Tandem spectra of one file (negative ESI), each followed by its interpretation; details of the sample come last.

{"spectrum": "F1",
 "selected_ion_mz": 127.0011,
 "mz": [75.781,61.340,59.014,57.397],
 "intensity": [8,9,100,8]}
C3H4NaO4-; most likely C3H6O4 as [M+Na-2H]-. No structure assigned. This ion alone may not settle the call. Retention 4.1 min. Collision energy 35.

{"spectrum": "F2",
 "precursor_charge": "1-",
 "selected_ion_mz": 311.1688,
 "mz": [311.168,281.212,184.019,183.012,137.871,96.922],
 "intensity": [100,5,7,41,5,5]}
C17H27O3S-; most likely C17H28O3S as [M-H]-. No structure assigned. Retention 4.2 min. Collision energy 35.
Possible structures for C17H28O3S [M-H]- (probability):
  4-undecan-3-ylbenzenesulfonic acid, CCCCCCCCC(CC)c1ccc(S(=O)(=O)O)cc1 26%
  C11-LAS, CCCCCCC(CCCC)c1ccc(S(=O)(=O)O)cc1 14%
  4-undecylbenzenesulfonic acid, CCCCCCCCCCCc1ccc(S(=O)(=O)O)cc1 13%
  4-undecan-2-ylbenzenesulfonic acid, CCCCCCCCCC(C)c1ccc(S(=O)(=O)O)cc1 5%
  other 42%

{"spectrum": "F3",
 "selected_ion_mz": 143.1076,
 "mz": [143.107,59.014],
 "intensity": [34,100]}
C8H15O2-; most likely C8H16O2 as [M-H]-. No structure assigned. Retention 4.2 min. Collision energy 35.
Possible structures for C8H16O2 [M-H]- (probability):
  Hexyl acetate, CCCCCCOC(C)=O 25%
  other 75%

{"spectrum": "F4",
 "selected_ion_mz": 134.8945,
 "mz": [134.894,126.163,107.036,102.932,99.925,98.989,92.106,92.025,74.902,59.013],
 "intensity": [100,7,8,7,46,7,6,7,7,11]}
No formula scored well. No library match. Retention 4.2 min. Collision energy 35.

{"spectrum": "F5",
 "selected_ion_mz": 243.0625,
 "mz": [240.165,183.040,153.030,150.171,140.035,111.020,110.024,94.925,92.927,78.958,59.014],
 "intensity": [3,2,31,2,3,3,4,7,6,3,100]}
Tentatively Pseudouridine, O=c1[nH]cc(C2OC(CO)C(O)C2O)c(=O)[nH]1 (C9H12N2O6, [M-H]-). Retention 4.2 min. Collision energy 35.
Possible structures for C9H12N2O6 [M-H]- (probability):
  Pseudouridine, O=c1[nH]cc(C2OC(CO)C(O)C2O)c(=O)[nH]1 60%
  O=c1cc(C2OC(CO)C(O)C2O)[nH]c(=O)[nH]1 4%
  other 36%

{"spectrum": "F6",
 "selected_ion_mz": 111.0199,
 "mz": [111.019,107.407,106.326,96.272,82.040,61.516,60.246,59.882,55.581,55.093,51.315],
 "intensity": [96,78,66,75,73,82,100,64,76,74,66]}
Tentative composition C4H3N2O2-. May be an in-source fragment. Much of the strong signal is not assigned to this ion. The spectrum may be mixed. Retention 4.2 min. Collision energy 35.

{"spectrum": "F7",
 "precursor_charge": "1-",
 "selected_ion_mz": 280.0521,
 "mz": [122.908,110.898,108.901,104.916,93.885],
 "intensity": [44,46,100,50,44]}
Reads as inorganic or metal-containing ion. Retention 4.2 min. Collision energy 35.

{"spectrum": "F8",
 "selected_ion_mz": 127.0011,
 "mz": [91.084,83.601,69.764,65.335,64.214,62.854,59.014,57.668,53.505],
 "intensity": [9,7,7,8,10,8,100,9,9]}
C3H4NaO4-; most likely C3H6O4 as [M+Na-2H]-. No structure assigned. This ion alone may not settle the call. Retention 4.2 min. Collision energy 35.

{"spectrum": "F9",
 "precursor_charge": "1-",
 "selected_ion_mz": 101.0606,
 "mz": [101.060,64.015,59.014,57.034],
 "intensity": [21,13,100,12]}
Precursor loses C3H6 to 59.014. C5H9O2-; most likely C5H10O2 as [M-H]-. No structure assigned. Retention 4.2 min. Collision energy 35.

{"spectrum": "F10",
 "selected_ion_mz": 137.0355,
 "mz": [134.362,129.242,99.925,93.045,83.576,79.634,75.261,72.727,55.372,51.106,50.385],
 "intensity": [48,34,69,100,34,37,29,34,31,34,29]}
Precursor loses CO2 to 93.045. Ion formula C6H5N2O2-; adduct and structure open. A better scan would help confirm this. Much of the strong signal is not assigned to this ion. The spectrum may be mixed. Retention 4.2 min. Collision energy 35.

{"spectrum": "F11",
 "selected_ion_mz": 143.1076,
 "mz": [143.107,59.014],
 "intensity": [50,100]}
C8H15O2-; most likely C8H16O2 as [M-H]-. No structure assigned. A better scan would help confirm this. Retention 4.3 min. Collision energy 35.
Possible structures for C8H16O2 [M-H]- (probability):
  Hexyl acetate, CCCCCCOC(C)=O 22%
  other 78%

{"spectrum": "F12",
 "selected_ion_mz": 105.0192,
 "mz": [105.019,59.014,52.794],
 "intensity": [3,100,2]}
Precursor loses CH2O2 to 59.014. Ion formula C3H5O4-; adduct and structure open. A better scan would help confirm this. Retention 4.3 min. Collision energy 35.

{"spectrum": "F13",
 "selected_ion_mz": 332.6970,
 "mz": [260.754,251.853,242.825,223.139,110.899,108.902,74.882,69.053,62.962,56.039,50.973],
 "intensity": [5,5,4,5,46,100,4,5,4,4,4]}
Reads as inorganic or metal-containing ion. Retention 4.3 min. Collision energy 35.

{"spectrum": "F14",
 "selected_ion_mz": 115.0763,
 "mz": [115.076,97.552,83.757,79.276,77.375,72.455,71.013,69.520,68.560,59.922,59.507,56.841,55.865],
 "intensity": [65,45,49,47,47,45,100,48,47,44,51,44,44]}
Ion formula C6H11O2-; adduct and structure open. A better scan would help confirm this. Much of the strong signal is not assigned to this ion. Retention 4.3 min. Collision energy 35.

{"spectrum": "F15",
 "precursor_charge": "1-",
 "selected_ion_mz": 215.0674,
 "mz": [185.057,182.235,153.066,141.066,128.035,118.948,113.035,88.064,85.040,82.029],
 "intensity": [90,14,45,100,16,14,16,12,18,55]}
Precursor loses CH2O to 185.057, C2H2O3 to 141.066. [M-H]- of C8H12N2O5; a weak lead is O=C1CCC(C(=O)NC(CO)C(=O)O)N1 or something close to it. Likely class: Carboxylic acids and derivatives. Retention 4.3 min. Collision energy 35.
Possible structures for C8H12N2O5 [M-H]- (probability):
  O=C1CCC(C(=O)NC(CO)C(=O)O)N1 56%
  other 44%

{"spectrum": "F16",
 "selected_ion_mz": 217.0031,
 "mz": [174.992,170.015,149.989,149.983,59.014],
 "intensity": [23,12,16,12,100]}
Precursor loses C2H2O to 174.992. No formula scored well. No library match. Retention 4.3 min. Collision energy 35.

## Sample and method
Sample origin: Vibrio cholerae
MS platform: Thermo Fusion Orbitrap
Strain: N16961 background
Material: bacterial cells
Method: hilic neg
Title: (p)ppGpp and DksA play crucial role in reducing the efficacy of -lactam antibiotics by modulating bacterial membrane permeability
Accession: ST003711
